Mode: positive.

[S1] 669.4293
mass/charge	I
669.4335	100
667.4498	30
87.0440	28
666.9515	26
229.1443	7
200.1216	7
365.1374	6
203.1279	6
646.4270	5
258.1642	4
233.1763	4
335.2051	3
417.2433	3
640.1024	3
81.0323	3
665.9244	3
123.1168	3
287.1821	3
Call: By mass alone: 123.1168 C9H15+, 87.0440 C4H7O2+. tR 498 s.

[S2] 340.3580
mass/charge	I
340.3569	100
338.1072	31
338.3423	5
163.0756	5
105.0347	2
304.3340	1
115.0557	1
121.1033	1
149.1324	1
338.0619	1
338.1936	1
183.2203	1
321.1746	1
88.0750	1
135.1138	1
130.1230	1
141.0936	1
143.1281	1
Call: Best ion formula, uncertain: C22H46NO+. tR 513 s.

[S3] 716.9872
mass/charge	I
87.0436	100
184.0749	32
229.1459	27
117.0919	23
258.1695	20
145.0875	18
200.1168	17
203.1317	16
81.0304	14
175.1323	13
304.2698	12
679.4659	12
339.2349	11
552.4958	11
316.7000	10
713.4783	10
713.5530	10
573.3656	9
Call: By mass alone: 87.0436 C4H7O2+. tR 517 s.

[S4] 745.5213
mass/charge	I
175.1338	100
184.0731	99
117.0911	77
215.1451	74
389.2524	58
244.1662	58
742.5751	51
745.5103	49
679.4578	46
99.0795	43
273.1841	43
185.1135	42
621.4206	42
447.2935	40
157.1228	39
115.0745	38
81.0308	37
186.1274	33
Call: By mass alone: 157.1228 C9H17O2+, 117.0911 C6H13O2+. tR 506 s.

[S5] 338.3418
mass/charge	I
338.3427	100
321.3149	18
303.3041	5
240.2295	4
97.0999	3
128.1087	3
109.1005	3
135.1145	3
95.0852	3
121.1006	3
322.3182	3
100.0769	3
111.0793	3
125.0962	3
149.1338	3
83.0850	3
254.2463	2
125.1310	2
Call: Peaks explained: 321.3149 C22H41O+, 303.3041 C22H39+, 125.0962 C8H13O+, 121.1006 C9H13+, 109.1005 C8H13+, 95.0852 C7H11+. Tentatively the lipid FA 22:1 amide (C22H43NO, [M+H]+). Estimated probability 0.50. tR 500 s.

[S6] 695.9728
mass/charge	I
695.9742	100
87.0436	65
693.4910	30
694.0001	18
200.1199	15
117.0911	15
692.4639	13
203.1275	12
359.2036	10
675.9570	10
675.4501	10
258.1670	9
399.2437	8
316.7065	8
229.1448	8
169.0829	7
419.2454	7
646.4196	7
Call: By mass alone: 117.0911 C6H13O2+, 87.0436 C4H7O2+. tR 506 s.

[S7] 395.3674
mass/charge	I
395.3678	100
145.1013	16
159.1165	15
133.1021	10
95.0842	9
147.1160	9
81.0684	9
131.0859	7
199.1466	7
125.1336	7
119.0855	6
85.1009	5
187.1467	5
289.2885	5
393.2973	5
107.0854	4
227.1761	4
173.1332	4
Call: Peaks explained: 159.1165 C12H15+, 147.1160 C11H15+, 145.1013 C11H13+, 131.0859 C10H11+. Best ion formula, uncertain: C29H47+. tR 500 s.

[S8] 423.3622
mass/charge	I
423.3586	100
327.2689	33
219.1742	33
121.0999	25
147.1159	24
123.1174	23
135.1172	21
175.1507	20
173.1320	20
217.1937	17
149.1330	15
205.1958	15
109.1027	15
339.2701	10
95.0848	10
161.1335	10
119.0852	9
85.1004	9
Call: By mass alone: 147.1159 C11H15+, 135.1172 C10H15+, 123.1174 C9H15+. tR 500 s.

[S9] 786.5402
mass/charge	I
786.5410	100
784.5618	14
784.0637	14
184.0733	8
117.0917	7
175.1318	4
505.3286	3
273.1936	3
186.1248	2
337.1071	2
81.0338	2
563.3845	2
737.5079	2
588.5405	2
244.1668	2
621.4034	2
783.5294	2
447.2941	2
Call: Best ion formula, uncertain: C46H77NO7P+. This scan alone may not settle the call. tR 511 s.

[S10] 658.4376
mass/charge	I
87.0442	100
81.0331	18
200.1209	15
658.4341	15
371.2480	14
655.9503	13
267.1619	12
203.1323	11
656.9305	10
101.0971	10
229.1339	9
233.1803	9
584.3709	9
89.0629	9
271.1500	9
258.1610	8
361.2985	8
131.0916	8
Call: By mass alone: 87.0442 C4H7O2+. tR 497 s.

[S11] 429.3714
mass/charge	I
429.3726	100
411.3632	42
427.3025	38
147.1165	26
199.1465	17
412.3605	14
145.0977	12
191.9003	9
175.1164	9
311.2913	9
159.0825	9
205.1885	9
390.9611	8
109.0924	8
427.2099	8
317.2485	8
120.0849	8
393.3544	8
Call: Assigned ions: 411.3632 C29H47O+, 317.2485 C21H33O2+, 147.1165 C11H15+. Composition C29H49O2+; not identified further. tR 508 s.

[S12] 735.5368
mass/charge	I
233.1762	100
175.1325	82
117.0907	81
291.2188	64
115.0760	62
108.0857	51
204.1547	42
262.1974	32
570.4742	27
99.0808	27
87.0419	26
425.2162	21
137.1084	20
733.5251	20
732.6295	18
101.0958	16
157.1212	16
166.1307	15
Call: By mass alone: 115.0760 C6H11O2+, 99.0808 C6H11O+. tR 504 s.

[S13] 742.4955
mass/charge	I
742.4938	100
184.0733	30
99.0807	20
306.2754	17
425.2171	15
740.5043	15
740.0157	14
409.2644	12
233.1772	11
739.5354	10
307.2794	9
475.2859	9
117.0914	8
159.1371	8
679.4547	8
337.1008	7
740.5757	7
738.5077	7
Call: By mass alone: 117.0914 C6H13O2+, 99.0807 C6H11O+. tR 511 s.

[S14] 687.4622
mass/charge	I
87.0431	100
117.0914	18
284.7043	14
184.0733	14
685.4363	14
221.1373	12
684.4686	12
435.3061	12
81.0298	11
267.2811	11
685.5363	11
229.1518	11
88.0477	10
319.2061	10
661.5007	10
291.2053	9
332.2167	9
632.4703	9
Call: By mass alone: 117.0914 C6H13O2+, 87.0431 C4H7O2+. tR 507 s.

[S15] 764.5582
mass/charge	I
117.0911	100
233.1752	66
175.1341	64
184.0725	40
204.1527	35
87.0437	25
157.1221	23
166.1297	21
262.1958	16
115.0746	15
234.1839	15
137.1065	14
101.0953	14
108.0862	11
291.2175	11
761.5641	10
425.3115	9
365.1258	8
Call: Tentatively the lipid PC 36:4 (C44H80NO8P, [M+H-H2O]+). This scan alone may not settle the call. Estimated probability 0.68. tR 513 s.

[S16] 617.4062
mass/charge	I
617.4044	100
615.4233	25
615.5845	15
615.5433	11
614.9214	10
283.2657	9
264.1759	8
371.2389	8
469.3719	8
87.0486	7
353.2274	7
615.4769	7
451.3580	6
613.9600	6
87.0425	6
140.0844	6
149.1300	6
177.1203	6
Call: Best ion formula, uncertain: C36H57O8+. This scan alone may not settle the call. tR 509 s.

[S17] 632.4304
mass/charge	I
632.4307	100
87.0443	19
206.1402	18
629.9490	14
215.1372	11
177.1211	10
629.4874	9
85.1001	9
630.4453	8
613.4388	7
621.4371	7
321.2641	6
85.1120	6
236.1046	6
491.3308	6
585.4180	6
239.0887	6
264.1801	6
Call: Best ion formula, uncertain: C33H63NO8P+. This scan alone may not settle the call. tR 503 s.

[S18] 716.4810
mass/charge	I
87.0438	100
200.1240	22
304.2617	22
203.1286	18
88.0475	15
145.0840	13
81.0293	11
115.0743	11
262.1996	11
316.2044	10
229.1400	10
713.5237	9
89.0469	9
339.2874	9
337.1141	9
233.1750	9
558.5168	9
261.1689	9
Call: By mass alone: 87.0438 C4H7O2+. tR 516 s.

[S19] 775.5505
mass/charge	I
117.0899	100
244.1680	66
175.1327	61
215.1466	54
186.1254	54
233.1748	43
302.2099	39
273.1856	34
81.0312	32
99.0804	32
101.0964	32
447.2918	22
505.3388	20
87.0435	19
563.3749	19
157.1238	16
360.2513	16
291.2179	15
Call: By mass alone: 101.0964 C6H13O+, 99.0804 C6H11O+, 87.0435 C4H7O2+. tR 512 s.

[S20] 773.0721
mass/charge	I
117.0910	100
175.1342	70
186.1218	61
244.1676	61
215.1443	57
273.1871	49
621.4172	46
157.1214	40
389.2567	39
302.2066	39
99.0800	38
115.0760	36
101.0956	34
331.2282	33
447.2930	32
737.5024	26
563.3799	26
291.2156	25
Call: By mass alone: 117.0910 C6H13O2+, 115.0760 C6H11O2+. tR 515 s.

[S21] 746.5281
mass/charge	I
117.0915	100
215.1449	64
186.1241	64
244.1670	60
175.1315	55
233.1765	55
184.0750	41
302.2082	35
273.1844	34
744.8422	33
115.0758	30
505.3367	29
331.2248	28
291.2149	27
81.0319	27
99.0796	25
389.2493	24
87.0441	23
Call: By mass alone: 117.0915 C6H13O2+, 115.0758 C6H11O2+, 87.0441 C4H7O2+. tR 503 s.

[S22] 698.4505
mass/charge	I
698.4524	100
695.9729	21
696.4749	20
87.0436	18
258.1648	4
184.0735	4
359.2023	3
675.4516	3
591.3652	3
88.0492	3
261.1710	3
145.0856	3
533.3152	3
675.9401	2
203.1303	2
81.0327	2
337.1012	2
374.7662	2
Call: By mass alone: 87.0436 C4H7O2+. tR 506 s.

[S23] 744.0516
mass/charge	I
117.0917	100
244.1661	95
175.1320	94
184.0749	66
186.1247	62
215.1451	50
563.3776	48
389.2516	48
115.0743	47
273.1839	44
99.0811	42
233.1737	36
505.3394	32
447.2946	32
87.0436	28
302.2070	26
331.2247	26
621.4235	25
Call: By mass alone: 117.0917 C6H13O2+, 99.0811 C6H11O+, 87.0436 C4H7O2+. tR 504 s.

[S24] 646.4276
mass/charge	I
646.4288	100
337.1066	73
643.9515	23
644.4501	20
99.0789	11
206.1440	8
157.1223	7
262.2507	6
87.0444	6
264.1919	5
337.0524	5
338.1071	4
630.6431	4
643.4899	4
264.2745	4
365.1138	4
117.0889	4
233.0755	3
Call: By mass alone: 157.1223 C9H17O2+, 87.0444 C4H7O2+. tR 517 s.

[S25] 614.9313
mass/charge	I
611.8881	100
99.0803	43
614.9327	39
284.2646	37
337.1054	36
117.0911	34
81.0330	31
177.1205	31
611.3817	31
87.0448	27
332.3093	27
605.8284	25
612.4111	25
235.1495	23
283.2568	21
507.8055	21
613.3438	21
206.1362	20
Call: By mass alone: 117.0911 C6H13O2+, 87.0448 C4H7O2+. tR 508 s.

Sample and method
Organism: Homo sapiens
MS platform: maXis
Material: feces
Project: Danone fermentation study
Repository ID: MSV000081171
